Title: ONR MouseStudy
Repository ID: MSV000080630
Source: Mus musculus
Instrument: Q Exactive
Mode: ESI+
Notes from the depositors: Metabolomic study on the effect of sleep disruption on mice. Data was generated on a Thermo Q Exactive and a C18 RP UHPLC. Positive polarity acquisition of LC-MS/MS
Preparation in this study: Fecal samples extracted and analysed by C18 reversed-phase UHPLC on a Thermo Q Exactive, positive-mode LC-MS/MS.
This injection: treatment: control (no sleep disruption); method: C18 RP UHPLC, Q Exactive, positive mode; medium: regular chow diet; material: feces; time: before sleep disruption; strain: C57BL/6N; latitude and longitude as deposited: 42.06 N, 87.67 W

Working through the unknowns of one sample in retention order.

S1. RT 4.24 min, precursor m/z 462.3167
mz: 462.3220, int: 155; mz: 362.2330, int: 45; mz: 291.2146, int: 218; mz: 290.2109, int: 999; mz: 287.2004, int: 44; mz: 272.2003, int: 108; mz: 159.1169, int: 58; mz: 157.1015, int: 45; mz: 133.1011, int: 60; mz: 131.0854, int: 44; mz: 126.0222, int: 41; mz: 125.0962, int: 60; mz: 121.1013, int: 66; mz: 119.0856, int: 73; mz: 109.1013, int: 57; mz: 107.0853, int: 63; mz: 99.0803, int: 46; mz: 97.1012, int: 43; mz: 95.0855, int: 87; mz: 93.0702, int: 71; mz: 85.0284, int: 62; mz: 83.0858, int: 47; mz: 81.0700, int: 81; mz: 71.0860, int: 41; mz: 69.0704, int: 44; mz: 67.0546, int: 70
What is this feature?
Ion formula probably C27H44NO5+. (p = 0.62).
Peak formulas, by exact mass: 67.0546: C5H7+; 69.0704: C5H9+; 71.0860: C5H11+; 81.0700: C6H9+; 83.0858: C6H11+; 85.0284: C4H5O2+; 93.0702: C7H9+; 95.0855: C7H11+; 97.1012: C7H13+; 99.0803: C6H11O+; 107.0853: C8H11+; 109.1013: C8H13+; 119.0856: C9H11+; 125.0962: C8H13O+; 131.0854: C10H11+; 157.1015: C12H13+; 159.1169: C12H15+; 272.2003: C18H26NO+ (C9H18O4 lost); 287.2004: C19H27O2+ (C8H17NO3 lost); 290.2109: C18H28NO2+ (C9H16O3 lost); 362.2330: C21H32NO4+ (C6H12O lost); 462.3220: C27H44NO5+ precursor

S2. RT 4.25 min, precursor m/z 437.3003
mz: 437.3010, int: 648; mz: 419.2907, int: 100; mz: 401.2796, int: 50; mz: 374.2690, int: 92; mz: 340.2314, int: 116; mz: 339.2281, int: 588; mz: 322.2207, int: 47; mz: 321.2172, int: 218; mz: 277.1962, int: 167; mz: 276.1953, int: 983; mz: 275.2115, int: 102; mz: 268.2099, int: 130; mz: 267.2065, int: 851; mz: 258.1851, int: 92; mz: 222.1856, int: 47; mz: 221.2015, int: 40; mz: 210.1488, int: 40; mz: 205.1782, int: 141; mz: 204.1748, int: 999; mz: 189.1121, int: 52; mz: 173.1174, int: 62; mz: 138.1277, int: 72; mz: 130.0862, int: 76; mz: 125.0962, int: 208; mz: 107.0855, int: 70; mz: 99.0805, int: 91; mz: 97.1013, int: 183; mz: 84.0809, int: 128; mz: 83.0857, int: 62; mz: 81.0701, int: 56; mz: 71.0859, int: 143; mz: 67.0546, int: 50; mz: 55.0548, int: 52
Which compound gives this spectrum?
Ion formula probably C24H41N2O5+. (p = 0.64).
Peak formulas, by exact mass: 55.0548: C4H7+; 67.0546: C5H7+; 71.0859: C5H11+; 81.0701: C6H9+; 83.0857: C6H11+; 84.0809: C5H10N+; 97.1013: C7H13+; 99.0805: C6H11O+; 107.0855: C8H11+; 125.0962: C8H13O+; 130.0862: C6H12NO2+; 138.1277: C9H16N+; 173.1174: C9H17O3+; 189.1121: C9H17O4+; 204.1748: C14H22N+; 210.1488: C12H20NO2+; 221.2015: C14H25N2+; 222.1856: C14H24NO+; 258.1851: C17H24NO+ (C7H17NO4 lost); 267.2065: C15H27N2O2+ (C9H14O3 lost); 275.2115: C17H27N2O+ (C7H14O4 lost); 276.1953: C17H26NO2+ (C7H15NO3 lost); 321.2172: C18H29N2O3+ (C6H12O2 lost); 339.2281: C18H31N2O4+ (C6H10O lost); 374.2690: C23H36NO3+ (CH5NO2 lost); 401.2796: C24H37N2O3+ (2 H2O lost); 419.2907: C24H39N2O4+ (H2O lost); 437.3010: C24H41N2O5+ precursor

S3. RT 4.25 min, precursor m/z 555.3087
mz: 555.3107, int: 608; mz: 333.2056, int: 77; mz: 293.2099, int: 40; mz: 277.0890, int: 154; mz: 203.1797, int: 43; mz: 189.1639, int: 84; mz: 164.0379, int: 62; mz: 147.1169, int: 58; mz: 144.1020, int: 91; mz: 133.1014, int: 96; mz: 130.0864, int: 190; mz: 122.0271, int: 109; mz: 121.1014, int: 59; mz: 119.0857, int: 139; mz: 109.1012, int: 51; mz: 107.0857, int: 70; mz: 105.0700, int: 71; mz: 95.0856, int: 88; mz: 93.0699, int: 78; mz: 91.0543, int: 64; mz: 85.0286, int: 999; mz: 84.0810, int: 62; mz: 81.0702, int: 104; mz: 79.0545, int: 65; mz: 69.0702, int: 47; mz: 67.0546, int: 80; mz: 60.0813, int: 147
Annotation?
By mass alone: 147.1169 C11H15+, 119.0857 C9H11+, 109.1012 C8H13+, 107.0857 C8H11+, 105.0700 C8H9+, 95.0856 C7H11+, 93.0699 C7H9+, 91.0543 C7H7+, 85.0286 C4H5O2+, 84.0810 C5H10N+, 81.0702 C6H9+, 79.0545 C6H7+, 67.0546 C5H7+, 60.0813 C3H10N+. Often a marker: 85.0286 (the acylcarnitine marker); isomers are possible. Formula: undetermined. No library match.

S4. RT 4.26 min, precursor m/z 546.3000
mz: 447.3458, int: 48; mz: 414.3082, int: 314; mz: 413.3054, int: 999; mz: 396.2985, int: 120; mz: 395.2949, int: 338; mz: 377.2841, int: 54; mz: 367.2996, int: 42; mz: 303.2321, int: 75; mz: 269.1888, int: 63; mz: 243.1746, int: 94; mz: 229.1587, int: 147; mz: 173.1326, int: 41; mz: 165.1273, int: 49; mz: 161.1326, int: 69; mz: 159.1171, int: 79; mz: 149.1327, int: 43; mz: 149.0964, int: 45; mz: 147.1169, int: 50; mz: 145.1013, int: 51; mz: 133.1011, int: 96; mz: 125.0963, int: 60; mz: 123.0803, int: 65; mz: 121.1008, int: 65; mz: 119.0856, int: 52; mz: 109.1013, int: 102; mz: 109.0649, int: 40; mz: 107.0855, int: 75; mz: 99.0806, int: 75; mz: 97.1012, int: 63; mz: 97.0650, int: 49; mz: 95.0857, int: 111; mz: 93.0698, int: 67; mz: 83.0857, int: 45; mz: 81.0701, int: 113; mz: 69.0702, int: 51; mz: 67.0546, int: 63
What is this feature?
By mass alone: 161.1326 C12H17+, 159.1171 C12H15+, 147.1169 C11H15+, 145.1013 C11H13+, 119.0856 C9H11+, 109.1013 C8H13+, 107.0855 C8H11+, 97.1012 C7H13+, 95.0857 C7H11+, 93.0698 C7H9+, 81.0701 C6H9+, 69.0702 C5H9+, 67.0546 C5H7+. Formula: undetermined. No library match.

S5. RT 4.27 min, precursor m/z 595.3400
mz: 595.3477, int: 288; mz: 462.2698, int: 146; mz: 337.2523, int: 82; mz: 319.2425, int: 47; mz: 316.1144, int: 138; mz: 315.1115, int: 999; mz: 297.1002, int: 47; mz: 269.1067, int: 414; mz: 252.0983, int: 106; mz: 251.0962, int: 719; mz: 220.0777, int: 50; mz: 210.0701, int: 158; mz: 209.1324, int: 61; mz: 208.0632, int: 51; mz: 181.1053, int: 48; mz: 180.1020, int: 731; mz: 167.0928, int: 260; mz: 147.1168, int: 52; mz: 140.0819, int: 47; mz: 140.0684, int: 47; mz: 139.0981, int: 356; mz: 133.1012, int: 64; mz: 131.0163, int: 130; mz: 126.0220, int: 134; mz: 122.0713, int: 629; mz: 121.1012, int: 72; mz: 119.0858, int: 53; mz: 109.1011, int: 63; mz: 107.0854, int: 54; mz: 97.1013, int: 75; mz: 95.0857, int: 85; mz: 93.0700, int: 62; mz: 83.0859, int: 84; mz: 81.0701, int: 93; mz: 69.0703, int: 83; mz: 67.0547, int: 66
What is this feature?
By mass alone: 147.1168 C11H15+, 119.0858 C9H11+, 109.1011 C8H13+, 107.0854 C8H11+, 97.1013 C7H13+, 95.0857 C7H11+, 93.0700 C7H9+, 83.0859 C6H11+, 81.0701 C6H9+, 69.0703 C5H9+, 67.0547 C5H7+. Formula: undetermined. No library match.

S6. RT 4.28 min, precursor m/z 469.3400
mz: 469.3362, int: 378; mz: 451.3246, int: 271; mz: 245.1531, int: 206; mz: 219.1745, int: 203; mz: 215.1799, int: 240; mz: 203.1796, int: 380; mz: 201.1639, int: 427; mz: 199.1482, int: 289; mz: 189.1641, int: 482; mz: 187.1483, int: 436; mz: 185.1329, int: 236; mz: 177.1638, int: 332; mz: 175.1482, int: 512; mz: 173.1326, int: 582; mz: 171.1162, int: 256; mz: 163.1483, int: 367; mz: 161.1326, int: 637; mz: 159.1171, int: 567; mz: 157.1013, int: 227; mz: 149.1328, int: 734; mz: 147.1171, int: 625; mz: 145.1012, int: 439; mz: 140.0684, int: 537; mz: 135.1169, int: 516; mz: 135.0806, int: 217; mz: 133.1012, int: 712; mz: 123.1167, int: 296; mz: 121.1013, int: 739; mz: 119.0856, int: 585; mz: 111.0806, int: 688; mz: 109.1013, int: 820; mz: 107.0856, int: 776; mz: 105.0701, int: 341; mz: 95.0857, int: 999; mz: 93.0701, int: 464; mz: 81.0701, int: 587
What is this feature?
By mass alone: 173.1326 C13H17+, 163.1483 C12H19+, 161.1326 C12H17+, 159.1171 C12H15+, 157.1013 C12H13+, 149.1328 C11H17+, 147.1171 C11H15+, 145.1012 C11H13+, 135.1169 C10H15+, 123.1167 C9H15+, 119.0856 C9H11+, 109.1013 C8H13+, 107.0856 C8H11+, 105.0701 C8H9+, 95.0857 C7H11+, 93.0701 C7H9+, 81.0701 C6H9+. Candidate ion formulas, none certain: C29H45N2O3+ 0.11. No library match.

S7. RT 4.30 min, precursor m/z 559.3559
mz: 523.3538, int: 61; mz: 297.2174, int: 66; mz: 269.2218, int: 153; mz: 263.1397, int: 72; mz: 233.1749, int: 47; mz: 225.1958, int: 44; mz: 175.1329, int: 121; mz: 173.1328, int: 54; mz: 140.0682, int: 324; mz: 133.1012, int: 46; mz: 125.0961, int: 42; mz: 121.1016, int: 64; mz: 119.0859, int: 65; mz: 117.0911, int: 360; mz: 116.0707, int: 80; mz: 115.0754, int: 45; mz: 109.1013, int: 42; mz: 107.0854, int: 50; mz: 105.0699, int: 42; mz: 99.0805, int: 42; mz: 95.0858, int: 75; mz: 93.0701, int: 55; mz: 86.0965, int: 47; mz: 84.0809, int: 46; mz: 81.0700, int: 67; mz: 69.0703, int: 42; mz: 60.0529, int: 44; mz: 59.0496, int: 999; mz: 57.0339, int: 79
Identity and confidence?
By mass alone: 173.1328 C13H17+, 119.0859 C9H11+, 116.0707 C5H10NO2+, 107.0854 C8H11+, 95.0858 C7H11+, 93.0701 C7H9+, 81.0700 C6H9+, 59.0496 C3H7O+, 57.0339 C3H5O+. Formula: undetermined. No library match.

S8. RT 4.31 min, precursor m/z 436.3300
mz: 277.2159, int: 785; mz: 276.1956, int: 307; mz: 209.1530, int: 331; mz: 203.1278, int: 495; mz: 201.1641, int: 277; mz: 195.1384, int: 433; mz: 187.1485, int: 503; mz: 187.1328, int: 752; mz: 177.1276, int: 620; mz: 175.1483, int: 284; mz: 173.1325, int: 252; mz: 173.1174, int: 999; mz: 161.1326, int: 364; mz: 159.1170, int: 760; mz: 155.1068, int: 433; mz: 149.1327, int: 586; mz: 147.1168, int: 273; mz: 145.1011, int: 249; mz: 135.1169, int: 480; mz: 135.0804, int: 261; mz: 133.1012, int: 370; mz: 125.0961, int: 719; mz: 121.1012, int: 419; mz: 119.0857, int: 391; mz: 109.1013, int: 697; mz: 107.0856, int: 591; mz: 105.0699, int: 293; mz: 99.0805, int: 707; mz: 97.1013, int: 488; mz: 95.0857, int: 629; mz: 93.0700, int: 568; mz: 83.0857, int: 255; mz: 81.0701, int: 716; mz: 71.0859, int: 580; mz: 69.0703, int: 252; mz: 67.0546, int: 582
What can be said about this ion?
Likely formula C22H42O7 ([M+NH4]+, ion C22H46NO7+). (p = 0.84).
Peak formulas, by exact mass: 67.0546: C5H7+; 69.0703: C5H9+; 71.0859: C5H11+; 81.0701: C6H9+; 83.0857: C6H11+; 93.0700: C7H9+; 95.0857: C7H11+; 97.1013: C7H13+; 99.0805: C6H11O+; 105.0699: C8H9+; 107.0856: C8H11+; 109.1013: C8H13+; 119.0857: C9H11+; 125.0961: C8H13O+; 135.0804: C9H11O+; 135.1169: C10H15+; 145.1011: C11H13+; 147.1168: C11H15+; 149.1327: C11H17+; 155.1068: C9H15O2+; 159.1170: C12H15+; 161.1326: C12H17+; 173.1174: C9H17O3+; 173.1325: C13H17+; 175.1483: C13H19+; 177.1276: C12H17O+; 187.1328: C10H19O3+; 187.1485: C14H19+; 195.1384: C12H19O2+; 201.1641: C15H21+; 203.1278: C10H19O4+; 209.1530: C13H21O2+

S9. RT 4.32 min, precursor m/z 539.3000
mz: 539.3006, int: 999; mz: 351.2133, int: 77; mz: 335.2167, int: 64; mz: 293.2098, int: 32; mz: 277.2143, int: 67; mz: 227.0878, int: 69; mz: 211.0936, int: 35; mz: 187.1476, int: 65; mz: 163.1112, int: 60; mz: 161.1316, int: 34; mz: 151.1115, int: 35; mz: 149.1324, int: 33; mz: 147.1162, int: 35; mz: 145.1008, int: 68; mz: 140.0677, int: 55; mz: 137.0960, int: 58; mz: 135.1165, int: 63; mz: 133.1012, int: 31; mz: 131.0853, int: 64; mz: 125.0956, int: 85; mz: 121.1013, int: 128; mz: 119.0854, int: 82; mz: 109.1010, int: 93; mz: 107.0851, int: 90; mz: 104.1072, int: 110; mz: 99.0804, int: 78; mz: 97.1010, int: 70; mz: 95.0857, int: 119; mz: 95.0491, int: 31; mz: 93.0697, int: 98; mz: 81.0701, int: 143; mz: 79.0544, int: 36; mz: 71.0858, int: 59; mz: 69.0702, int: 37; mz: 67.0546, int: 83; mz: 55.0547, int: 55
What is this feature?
Ion formula probably C30H44NaO7+. (p = 0.50).
Peak formulas, by exact mass: 55.0547: C4H7+; 67.0546: C5H7+; 69.0702: C5H9+; 71.0858: C5H11+; 79.0544: C6H7+; 81.0701: C6H9+; 93.0697: C7H9+; 95.0491: C6H7O+; 95.0857: C7H11+; 97.1010: C7H13+; 99.0804: C6H11O+; 107.0851: C8H11+; 109.1010: C8H13+; 119.0854: C9H11+; 125.0956: C8H13O+; 131.0853: C10H11+; 135.1165: C10H15+; 137.0960: C9H13O+; 145.1008: C11H13+; 147.1162: C11H15+; 149.1324: C11H17+; 151.1115: C10H15O+; 161.1316: C12H17+; 163.1112: C11H15O+; 187.1476: C14H19+; 211.0936: C9H16NaO4+; 227.0878: C9H16NaO5+; 539.3006: C30H44NaO7+ precursor

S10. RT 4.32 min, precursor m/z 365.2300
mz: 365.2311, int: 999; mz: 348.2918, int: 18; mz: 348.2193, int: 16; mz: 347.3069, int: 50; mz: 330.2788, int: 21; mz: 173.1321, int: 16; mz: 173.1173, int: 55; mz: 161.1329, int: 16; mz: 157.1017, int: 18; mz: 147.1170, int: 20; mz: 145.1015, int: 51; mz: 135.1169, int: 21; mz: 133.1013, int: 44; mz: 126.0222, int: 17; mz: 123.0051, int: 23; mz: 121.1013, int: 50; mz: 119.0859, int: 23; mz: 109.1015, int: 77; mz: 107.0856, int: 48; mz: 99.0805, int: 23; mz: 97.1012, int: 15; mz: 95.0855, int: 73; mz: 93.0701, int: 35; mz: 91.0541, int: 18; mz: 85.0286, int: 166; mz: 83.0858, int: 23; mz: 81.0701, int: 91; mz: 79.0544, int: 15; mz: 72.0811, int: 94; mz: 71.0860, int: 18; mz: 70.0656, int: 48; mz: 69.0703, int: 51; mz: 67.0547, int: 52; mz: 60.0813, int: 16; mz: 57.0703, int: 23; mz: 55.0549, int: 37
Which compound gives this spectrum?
By mass alone: 161.1329 C12H17+, 157.1017 C12H13+, 147.1170 C11H15+, 145.1015 C11H13+, 135.1169 C10H15+, 119.0859 C9H11+, 109.1015 C8H13+, 107.0856 C8H11+, 97.1012 C7H13+, 95.0855 C7H11+, 93.0701 C7H9+, 91.0541 C7H7+, 85.0286 C4H5O2+, 83.0858 C6H11+, 81.0701 C6H9+, 79.0544 C6H7+, 72.0811 C4H10N+, 71.0860 C5H11+, 70.0656 C4H8N+, 69.0703 C5H9+, 67.0547 C5H7+, 60.0813 C3H10N+, 57.0703 C4H9+, 55.0549 C4H7+. Often a marker: 85.0286 (the acylcarnitine marker), 70.0656 (proline immonium); isomers are possible. Formula: undetermined. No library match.

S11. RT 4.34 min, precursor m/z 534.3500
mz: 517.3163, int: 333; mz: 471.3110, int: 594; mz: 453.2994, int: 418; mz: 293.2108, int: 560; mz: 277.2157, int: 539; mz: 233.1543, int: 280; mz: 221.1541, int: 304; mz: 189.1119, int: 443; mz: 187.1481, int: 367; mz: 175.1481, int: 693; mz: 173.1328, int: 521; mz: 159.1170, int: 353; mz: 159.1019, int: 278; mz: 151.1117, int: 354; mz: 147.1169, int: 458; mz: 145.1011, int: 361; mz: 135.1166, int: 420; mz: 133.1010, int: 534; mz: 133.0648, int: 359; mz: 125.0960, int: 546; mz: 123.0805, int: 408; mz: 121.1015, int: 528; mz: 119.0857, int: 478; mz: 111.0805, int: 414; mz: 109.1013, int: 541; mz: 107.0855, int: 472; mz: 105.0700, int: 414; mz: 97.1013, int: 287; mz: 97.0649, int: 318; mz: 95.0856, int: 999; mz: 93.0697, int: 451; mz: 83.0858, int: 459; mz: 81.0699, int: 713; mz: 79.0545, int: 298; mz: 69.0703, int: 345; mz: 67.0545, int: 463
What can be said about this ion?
By mass alone: 173.1328 C13H17+, 159.1170 C12H15+, 147.1169 C11H15+, 145.1011 C11H13+, 135.1166 C10H15+, 119.0857 C9H11+, 109.1013 C8H13+, 107.0855 C8H11+, 105.0700 C8H9+, 97.1013 C7H13+, 95.0856 C7H11+, 93.0697 C7H9+, 83.0858 C6H11+, 81.0699 C6H9+, 79.0545 C6H7+, 69.0703 C5H9+, 67.0545 C5H7+. Formula: undetermined. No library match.

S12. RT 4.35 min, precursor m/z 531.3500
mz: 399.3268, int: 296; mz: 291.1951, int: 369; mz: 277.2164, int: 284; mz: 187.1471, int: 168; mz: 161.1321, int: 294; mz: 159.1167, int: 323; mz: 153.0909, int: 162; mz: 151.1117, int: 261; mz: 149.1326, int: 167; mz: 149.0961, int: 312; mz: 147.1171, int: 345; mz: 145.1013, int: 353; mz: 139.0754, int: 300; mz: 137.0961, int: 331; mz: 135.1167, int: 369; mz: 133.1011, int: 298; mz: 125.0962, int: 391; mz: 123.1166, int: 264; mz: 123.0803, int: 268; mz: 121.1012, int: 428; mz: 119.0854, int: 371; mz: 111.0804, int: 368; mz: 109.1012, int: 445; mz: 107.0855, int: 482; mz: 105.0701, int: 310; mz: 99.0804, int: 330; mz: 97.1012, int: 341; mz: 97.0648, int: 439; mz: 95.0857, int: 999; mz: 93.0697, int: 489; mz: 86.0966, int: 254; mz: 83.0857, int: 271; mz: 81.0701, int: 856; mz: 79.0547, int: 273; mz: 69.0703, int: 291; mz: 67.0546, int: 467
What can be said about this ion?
By mass alone: 161.1321 C12H17+, 159.1167 C12H15+, 149.1326 C11H17+, 147.1171 C11H15+, 145.1013 C11H13+, 135.1167 C10H15+, 123.1166 C9H15+, 119.0854 C9H11+, 109.1012 C8H13+, 107.0855 C8H11+, 105.0701 C8H9+, 97.1012 C7H13+, 95.0857 C7H11+, 93.0697 C7H9+, 86.0966 C5H12N+, 83.0857 C6H11+, 81.0701 C6H9+, 79.0547 C6H7+, 69.0703 C5H9+, 67.0546 C5H7+. Often a marker: 86.0966 (leucine or isoleucine immonium); isomers are possible. Formula: undetermined. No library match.

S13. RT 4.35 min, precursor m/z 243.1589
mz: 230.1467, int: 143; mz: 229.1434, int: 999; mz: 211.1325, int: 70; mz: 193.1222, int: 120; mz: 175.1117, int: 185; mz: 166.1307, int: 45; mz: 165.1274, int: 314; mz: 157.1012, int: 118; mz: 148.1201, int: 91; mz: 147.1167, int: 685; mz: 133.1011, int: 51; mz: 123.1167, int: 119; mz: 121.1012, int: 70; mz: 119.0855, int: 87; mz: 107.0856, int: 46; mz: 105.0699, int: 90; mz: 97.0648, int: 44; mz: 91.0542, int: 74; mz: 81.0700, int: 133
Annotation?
A weak lead: FA 12:2;O2 methyl ester, C13H22O4, [M+H]+. (p = 0.55).
Peak formulas, by exact mass: 81.0700: C6H9+ (C7H14O4 lost); 91.0542: C7H7+ (C6H16O4 lost); 97.0648: C6H9O+ (C7H14O3 lost); 105.0699: C8H9+ (C5H14O4 lost); 107.0856: C8H11+ (C5H12O4 lost); 119.0855: C9H11+ (C4H12O4 lost); 123.1167: C9H15+ (C4H8O4 lost); 147.1167: C11H15+ (C2H8O4 lost); 157.1012: C12H13+ (CH10O4 lost); 165.1274: C11H17O+ (C2H6O3 lost); 175.1117: C12H15O+ (CH8O3 lost); 193.1222: C12H17O2+ (CH6O2 lost); 211.1325: C12H19O3+ (CH4O lost); 229.1434: C12H21O4+ (CH2 lost)

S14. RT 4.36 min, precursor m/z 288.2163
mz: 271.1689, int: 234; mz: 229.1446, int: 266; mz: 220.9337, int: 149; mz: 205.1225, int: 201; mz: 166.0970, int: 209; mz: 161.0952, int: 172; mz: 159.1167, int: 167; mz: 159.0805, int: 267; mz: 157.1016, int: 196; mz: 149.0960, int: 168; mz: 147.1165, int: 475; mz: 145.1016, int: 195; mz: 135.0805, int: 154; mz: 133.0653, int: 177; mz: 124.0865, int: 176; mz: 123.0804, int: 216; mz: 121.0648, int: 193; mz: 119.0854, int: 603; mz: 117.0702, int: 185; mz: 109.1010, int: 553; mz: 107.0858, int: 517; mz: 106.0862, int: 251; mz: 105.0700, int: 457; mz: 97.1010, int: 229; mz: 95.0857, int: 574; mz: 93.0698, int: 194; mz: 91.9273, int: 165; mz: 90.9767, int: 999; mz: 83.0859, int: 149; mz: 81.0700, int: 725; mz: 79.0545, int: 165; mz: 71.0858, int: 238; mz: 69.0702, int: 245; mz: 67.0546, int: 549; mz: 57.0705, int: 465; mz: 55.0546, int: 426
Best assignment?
Ion formula probably C15H30NO4+. (p = 0.79).
Peak formulas, by exact mass: 55.0546: C4H7+; 57.0705: C4H9+; 67.0546: C5H7+; 69.0702: C5H9+; 71.0858: C5H11+; 79.0545: C6H7+; 81.0700: C6H9+; 83.0859: C6H11+; 93.0698: C7H9+ (C8H21NO4 lost); 95.0857: C7H11+ (C8H19NO4 lost); 97.1010: C7H13+ (C8H17NO4 lost); 105.0700: C8H9+ (C7H21NO4 lost); 107.0858: C8H11+ (C7H19NO4 lost); 109.1010: C8H13+ (C7H17NO4 lost); 117.0702: C9H9+ (C6H21NO4 lost); 119.0854: C9H11+ (C6H19NO4 lost); 121.0648: C8H9O+ (C7H21NO3 lost); 123.0804: C8H11O+ (C7H19NO3 lost); 133.0653: C9H9O+ (C6H21NO3 lost); 135.0805: C9H11O+ (C6H19NO3 lost); 145.1016: C11H13+ (C4H17NO4 lost); 147.1165: C11H15+ (C4H15NO4 lost); 149.0960: C10H13O+ (C5H17NO3 lost); 157.1016: C12H13+ (C3H17NO4 lost); 159.1167: C12H15+ (C3H15NO4 lost); 229.1446: C12H21O4+ (C3H9N lost)

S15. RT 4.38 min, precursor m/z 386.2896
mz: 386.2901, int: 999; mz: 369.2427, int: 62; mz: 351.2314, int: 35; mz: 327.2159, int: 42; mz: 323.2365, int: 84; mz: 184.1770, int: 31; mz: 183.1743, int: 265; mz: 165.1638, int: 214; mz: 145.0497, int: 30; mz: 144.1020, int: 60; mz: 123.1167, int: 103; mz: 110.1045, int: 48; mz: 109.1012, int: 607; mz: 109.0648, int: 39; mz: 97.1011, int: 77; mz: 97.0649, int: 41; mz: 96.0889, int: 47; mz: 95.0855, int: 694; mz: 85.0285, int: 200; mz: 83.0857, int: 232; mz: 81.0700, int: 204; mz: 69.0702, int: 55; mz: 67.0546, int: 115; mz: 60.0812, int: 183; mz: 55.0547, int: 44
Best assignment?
Likely formula C21H39NO5 ([M+H]+, ion C21H40NO5+). (p = 0.83).
Peak formulas, by exact mass: 55.0547: C4H7+; 60.0812: C3H10N+; 67.0546: C5H7+; 69.0702: C5H9+; 81.0700: C6H9+; 83.0857: C6H11+; 85.0285: C4H5O2+; 95.0855: C7H11+; 97.0649: C6H9O+; 97.1011: C7H13+; 109.0648: C7H9O+; 109.1012: C8H13+; 123.1167: C9H15+; 144.1020: C7H14NO2+; 145.0497: C6H9O4+; 165.1638: C12H21+; 183.1743: C12H23O+; 327.2159: C18H31O5+ (C3H9N lost); 386.2901: C21H40NO5+ precursor

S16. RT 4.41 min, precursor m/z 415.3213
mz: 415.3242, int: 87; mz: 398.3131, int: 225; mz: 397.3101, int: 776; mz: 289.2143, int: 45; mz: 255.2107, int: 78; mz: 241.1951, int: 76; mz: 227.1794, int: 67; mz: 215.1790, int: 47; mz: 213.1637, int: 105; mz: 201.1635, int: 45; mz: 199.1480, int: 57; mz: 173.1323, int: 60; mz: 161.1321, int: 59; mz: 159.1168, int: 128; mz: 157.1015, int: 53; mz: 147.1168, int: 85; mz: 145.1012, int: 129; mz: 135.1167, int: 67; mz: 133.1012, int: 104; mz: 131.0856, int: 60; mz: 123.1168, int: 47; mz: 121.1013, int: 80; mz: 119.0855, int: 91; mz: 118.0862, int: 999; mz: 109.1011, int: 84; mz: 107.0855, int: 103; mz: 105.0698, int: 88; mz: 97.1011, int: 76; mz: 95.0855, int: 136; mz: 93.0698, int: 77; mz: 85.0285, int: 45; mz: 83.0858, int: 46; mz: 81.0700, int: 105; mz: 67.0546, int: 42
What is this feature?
Ion formula C27H43O3+; adduct and structure open. Class: Steroids and steroid derivatives. (p = 1.00).
Peak formulas, by exact mass: 67.0546: C5H7+; 81.0700: C6H9+; 83.0858: C6H11+; 85.0285: C4H5O2+; 93.0698: C7H9+; 95.0855: C7H11+; 97.1011: C7H13+; 105.0698: C8H9+; 107.0855: C8H11+; 109.1011: C8H13+; 119.0855: C9H11+; 123.1168: C9H15+; 131.0856: C10H11+; 135.1167: C10H15+; 145.1012: C11H13+; 147.1168: C11H15+; 157.1015: C12H13+; 159.1168: C12H15+; 161.1321: C12H17+; 173.1323: C13H17+; 199.1480: C15H19+; 201.1635: C15H21+; 213.1637: C16H21+; 215.1790: C16H23+; 227.1794: C17H23+ (C10H20O3 lost); 241.1951: C18H25+ (C9H18O3 lost); 255.2107: C19H27+ (C8H16O3 lost); 289.2143: C19H29O2+ (C8H14O lost); 397.3101: C27H41O2+ (H2O lost); 415.3242: C27H43O3+ precursor
